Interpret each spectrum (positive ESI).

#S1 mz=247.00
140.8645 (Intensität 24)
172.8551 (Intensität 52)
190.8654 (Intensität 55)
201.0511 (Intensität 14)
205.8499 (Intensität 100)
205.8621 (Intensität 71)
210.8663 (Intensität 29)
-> Reads as inorganic or metal-containing ion. Elutes at 19.4 min.

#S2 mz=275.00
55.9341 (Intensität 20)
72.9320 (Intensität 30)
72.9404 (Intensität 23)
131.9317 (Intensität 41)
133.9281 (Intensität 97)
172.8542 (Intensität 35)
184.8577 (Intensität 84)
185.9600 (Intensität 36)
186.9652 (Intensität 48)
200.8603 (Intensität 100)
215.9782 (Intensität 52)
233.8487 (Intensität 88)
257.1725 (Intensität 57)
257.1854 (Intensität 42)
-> Reads as inorganic or metal-containing ion. A better scan would help confirm this. Elutes at 19.4 min.

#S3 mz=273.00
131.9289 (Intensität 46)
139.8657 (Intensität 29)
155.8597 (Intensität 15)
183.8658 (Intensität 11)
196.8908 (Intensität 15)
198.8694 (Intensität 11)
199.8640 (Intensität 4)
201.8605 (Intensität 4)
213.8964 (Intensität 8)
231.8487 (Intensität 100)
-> Reads as inorganic or metal-containing ion. Elutes at 19.4 min.

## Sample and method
Sample origin: Mus musculus
Acquired on: ABI Sciex 5600 TripleTOF
Run details: treatment: none (chow diet); material: serum; genotype: wild type; chromatography: Reversed phase; ACQUITY UPLC BEH C18 (100 x 2.1mm,1.7um)
Data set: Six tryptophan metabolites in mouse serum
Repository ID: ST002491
